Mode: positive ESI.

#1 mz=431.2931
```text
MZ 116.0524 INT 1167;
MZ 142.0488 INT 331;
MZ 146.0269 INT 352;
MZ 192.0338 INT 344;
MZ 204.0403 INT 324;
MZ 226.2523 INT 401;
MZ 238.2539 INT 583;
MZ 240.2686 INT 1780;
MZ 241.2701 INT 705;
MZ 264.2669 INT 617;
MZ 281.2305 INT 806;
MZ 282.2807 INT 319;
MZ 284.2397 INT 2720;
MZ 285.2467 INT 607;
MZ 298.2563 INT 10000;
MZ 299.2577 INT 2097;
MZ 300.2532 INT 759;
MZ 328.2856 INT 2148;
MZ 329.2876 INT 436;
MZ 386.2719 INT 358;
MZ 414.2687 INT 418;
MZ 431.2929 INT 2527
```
Candidate ion formulas, none certain: C22H43N2O4S+ (score 0.73, explains 68%). The first would be C22H42N2O4S as [M+H]+. Assuming C22H43N2O4S+: fragments: 300.2532 C17H34NO3+, 298.2563 C18H36NS+, 284.2397 C17H34NS+, 240.2686 C16H34N+, 226.2523 C15H32N+, 116.0524 C5H10NS+. Elutes at 444 s.

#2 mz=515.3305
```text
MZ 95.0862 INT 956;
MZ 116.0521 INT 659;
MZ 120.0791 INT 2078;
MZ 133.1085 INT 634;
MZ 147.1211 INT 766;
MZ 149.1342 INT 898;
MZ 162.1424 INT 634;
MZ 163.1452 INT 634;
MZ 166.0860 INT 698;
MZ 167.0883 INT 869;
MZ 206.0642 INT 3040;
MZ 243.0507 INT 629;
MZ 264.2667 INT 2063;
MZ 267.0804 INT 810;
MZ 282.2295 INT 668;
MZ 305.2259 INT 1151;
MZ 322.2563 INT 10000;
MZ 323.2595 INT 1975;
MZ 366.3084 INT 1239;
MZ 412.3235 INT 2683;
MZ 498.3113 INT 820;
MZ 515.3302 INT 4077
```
Tentative composition C30H47N2O3S+. This scan alone may not settle the call. Elutes at 506 s.

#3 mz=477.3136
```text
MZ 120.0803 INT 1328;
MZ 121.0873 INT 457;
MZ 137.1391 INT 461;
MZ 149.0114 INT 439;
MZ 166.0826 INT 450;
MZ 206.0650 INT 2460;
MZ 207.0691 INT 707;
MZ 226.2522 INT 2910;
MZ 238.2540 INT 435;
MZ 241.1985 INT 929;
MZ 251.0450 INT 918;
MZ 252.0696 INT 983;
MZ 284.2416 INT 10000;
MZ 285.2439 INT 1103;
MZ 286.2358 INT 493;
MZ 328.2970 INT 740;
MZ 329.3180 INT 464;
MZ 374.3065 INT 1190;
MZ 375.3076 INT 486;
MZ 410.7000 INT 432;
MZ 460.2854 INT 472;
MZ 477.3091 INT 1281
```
Ion C27H45N2O3S+, likely [M+H]+ of C27H44N2O3S; structure open. Elutes at 509 s.

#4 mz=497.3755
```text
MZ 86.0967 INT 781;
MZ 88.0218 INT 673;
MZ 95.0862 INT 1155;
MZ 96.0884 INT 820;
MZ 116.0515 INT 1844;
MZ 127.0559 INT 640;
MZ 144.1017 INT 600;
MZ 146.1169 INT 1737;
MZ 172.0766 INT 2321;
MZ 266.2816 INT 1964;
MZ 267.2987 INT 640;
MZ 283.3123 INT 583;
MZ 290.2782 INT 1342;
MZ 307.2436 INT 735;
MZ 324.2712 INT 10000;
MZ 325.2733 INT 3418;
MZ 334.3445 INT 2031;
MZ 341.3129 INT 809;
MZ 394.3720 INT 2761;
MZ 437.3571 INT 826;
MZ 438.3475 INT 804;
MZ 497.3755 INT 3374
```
Low-mass fragments fit 144.1017 C7H14NO2+, 86.0967 C5H12N+. Elutes at 562 s.

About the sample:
Organism or sample type: Mus musculus
MS platform: impact
Study design: Mouse caecum tissue extracts were profiled by untargeted LC-MS/MS to study metabolites linked to intestinal FXR agonism and colon cancer. Runs include healthy caecum samples, colorectal cancer samples, solvent blanks, wash runs and standard mixes.
Health: healthy
Material: caecum tissue
Extract: methanol-water (1:1)
Method: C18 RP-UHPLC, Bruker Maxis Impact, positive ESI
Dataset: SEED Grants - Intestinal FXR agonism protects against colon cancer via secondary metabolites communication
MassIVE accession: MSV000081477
